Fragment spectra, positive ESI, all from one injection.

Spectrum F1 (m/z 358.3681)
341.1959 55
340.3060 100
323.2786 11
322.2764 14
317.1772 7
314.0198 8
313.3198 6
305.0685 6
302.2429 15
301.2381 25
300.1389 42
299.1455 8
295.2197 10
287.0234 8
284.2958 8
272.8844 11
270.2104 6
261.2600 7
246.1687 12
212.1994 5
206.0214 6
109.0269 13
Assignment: Ion formula probably C22H48NO2+. Much of the strong signal is not assigned to this ion. Elutes at 0.2 min.

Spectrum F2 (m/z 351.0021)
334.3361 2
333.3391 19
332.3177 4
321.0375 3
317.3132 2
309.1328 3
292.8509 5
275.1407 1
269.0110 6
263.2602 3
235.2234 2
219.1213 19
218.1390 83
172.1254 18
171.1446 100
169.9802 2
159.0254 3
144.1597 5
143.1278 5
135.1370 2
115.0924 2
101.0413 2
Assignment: Likely salt cluster ion: C8H12O8Na5+. A better scan would help confirm this. Elutes at 3.0 min.

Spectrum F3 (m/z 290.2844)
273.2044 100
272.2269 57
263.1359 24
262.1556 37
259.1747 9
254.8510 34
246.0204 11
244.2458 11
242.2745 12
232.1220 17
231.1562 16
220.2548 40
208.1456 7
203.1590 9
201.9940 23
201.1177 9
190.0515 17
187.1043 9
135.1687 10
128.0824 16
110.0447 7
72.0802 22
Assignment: Ion formula probably C20H36N+. Much of the strong signal is not assigned to this ion. Elutes at 3.2 min.

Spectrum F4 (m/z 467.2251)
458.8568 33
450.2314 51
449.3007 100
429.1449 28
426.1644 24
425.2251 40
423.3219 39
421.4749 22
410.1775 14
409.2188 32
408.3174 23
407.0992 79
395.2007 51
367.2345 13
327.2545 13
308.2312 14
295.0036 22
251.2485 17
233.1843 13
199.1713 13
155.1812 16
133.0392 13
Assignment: Ion formula probably C22H36NaO9+. This ion alone may not settle the call. Elutes at 3.8 min.

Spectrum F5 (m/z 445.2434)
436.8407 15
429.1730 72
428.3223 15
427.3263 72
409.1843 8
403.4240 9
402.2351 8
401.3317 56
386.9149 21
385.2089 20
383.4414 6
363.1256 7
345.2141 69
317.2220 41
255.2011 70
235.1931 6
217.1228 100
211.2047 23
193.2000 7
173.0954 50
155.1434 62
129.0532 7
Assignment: Ion formula probably C22H37O9+. This ion alone may not settle the call. Elutes at 3.8 min.

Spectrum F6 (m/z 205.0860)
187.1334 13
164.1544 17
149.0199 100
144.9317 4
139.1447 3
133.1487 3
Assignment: Likely formula C12H12O3 ([M+H]+, ion C12H13O3+). Much of the strong signal is not assigned to this ion. Elutes at 4.7 min.

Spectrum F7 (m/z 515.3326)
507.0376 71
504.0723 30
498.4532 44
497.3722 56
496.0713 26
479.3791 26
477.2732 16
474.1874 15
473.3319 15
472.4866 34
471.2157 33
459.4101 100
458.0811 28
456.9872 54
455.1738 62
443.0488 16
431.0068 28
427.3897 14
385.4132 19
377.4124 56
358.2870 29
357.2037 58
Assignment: Ion formula probably C26H47N2O8+. This ion alone may not settle the call. Much of the strong signal is not assigned to this ion. Elutes at 5.3 min.

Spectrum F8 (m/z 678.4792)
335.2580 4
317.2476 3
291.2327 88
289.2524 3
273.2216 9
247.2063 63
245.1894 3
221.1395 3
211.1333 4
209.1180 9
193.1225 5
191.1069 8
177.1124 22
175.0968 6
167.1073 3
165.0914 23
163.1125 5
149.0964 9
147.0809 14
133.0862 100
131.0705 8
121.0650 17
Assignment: [M+NH4]+ of C35H64O11; a weak lead is CCCCCCCCCc1ccc(OCCOCCOCCOCCOCCOCCOCCOCCOCCOCCO)cc1 or something close to it. Elutes at 6.9 min.
Assigned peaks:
  335.2580 C21H35O3+
  291.2327 C19H31O2+
  273.2216 C19H29O+
  247.2063 C17H27O+
  209.1180 C12H17O3+
  193.1225 C12H17O2+
  191.1069 C12H15O2+
  177.1124 C8H17O4+
  175.0968 C8H15O4+
  165.0914 C10H13O2+
  163.1125 C11H15O+
  149.0964 C10H13O+
  147.0809 C10H11O+
  133.0862 C6H13O3+
  131.0705 C6H11O3+
  121.0650 C8H9O+
Ranked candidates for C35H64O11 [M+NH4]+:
  CCCCCCCCCc1ccc(OCCOCCOCCOCCOCCOCCOCCOCCOCCOCCO)cc1, p=0.34
  CC(C)CC(C)CC(C)c1ccc(OCCOCCOCCOCCOCCOCCOCCOCCOCCOCCO)cc1, p=0.06
  CCC(C)CCC(CC)c1ccc(OCCOCCOCCOCCOCCOCCOCCOCCOCCOCCO)cc1, p=0.06
  CCCCCCC(C)(C)c1ccc(OCCOCCOCCOCCOCCOCCOCCOCCOCCOCCO)cc1, p=0.04
  CC(C)CCCCCCc1ccc(OCCOCCOCCOCCOCCOCCOCCOCCOCCOCCO)cc1, p=0.03
  other, p=0.47

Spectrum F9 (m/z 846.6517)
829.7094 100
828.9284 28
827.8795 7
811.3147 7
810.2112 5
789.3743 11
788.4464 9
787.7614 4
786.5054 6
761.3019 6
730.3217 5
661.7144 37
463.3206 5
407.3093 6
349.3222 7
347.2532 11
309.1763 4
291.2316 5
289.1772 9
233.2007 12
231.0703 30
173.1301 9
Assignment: Ion formula probably C43H92NO14+. A better scan would help confirm this. Much of the strong signal is not assigned to this ion. Elutes at 7.5 min.

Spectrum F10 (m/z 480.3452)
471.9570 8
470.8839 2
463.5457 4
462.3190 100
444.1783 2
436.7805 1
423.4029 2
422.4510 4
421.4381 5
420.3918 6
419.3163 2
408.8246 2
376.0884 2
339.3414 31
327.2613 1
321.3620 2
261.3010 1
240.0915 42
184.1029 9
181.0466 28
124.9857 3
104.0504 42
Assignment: Ion formula C24H51NO6P+; adduct and structure open. A better scan would help confirm this. Elutes at 8.5 min.

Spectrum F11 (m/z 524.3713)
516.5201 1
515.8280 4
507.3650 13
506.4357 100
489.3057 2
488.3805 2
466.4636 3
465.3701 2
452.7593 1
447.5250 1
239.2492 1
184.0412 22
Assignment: Ion formula C26H55NO7P+; adduct and structure open. A better scan would help confirm this. Much of the strong signal is not assigned to this ion. Elutes at 9.6 min.

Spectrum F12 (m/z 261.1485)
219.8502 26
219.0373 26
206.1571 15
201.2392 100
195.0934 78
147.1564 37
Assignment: Ion formula probably C16H21O3+. This ion alone may not settle the call. Much of the strong signal is not assigned to this ion. Elutes at 12.0 min.

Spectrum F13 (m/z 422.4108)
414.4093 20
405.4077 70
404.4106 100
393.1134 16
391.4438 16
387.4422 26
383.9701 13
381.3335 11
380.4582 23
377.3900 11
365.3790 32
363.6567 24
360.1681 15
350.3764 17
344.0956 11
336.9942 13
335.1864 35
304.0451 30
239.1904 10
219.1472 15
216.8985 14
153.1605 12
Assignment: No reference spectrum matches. Formula: undetermined. Mass differences fit CH3NO to 377.3900. Elutes at 13.2 min.

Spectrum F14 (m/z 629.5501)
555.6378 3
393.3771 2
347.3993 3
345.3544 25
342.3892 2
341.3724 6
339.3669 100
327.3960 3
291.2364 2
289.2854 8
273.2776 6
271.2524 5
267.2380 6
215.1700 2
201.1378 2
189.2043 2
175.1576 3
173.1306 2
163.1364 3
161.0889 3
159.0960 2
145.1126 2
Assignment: Ion formula C41H73O4+; adduct and structure open. A better scan would help confirm this. Much of the strong signal is not assigned to this ion. Elutes at 18.1 min.

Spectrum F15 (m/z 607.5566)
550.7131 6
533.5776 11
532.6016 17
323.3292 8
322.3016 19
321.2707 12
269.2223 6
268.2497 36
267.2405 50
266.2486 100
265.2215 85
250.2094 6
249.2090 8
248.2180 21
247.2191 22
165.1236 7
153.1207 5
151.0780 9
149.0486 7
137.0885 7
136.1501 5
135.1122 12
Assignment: Ion formula probably C39H73O4+. What was isolated is the M+2 isotope of that ion. Elutes at 19.1 min.

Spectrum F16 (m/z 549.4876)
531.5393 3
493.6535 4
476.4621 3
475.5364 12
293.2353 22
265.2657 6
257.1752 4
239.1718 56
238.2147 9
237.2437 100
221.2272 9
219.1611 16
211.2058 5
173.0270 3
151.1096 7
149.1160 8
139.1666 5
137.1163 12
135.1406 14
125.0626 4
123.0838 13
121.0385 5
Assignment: Ion formula C35H65O4+; adduct and structure open. A better scan would help confirm this. Much of the strong signal is not assigned to this ion. Elutes at 19.5 min.

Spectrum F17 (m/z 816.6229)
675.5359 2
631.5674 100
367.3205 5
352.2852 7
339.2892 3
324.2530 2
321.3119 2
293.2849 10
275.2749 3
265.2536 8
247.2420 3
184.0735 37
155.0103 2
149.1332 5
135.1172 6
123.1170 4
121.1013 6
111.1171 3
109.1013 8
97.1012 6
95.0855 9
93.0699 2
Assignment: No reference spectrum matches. Formula: undetermined. Fragments with one fitting formula: 149.1332 C11H17+, 135.1172 C10H15+, 121.1013 C9H13+, 109.1013 C8H13+, 97.1012 C7H13+, 95.0855 C7H11+. Elutes at 19.6 min.

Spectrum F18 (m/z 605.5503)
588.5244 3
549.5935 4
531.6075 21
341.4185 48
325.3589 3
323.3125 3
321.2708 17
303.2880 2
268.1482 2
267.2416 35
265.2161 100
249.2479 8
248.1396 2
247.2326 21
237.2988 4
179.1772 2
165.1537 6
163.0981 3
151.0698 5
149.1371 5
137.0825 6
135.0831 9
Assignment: Ion formula probably C39H73O4+. Elutes at 19.9 min.

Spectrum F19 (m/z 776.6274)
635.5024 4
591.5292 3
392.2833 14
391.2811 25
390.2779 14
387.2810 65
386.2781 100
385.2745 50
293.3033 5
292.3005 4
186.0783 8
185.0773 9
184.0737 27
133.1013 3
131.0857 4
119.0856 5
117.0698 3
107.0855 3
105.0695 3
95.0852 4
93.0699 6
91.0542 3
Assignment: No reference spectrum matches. Formula: undetermined. Fragments with one fitting formula: 119.0856 C9H11+, 93.0699 C7H9+. Elutes at 20.2 min.

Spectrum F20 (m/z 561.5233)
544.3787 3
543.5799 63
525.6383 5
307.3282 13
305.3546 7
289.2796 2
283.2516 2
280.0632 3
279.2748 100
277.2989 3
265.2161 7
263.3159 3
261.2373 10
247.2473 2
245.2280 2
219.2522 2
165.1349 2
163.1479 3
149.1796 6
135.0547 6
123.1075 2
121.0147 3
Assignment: Ion formula probably C37H69O3+. A better scan would help confirm this. Much of the strong signal is not assigned to this ion. Elutes at 22.2 min.

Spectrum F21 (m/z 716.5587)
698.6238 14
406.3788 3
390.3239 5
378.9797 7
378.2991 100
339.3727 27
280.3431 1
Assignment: Ion formula C40H79NO7P+; adduct and structure open. A better scan would help confirm this. Elutes at 22.5 min.

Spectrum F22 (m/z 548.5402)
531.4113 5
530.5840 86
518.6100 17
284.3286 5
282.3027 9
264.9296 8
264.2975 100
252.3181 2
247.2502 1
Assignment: Ion formula C36H70NO2+; adduct and structure open. A better scan would help confirm this. Much of the strong signal is not assigned to this ion. Elutes at 22.7 min.

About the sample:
Source: Homo sapiens
Instrument: LTQ Orbitrap Velos
Method: positive ion mode lipidomics, LC-MS/MS
Strain: HEK293T cell line
Material: cultured cells (lipid extract)
Genotype: empty vector control
Data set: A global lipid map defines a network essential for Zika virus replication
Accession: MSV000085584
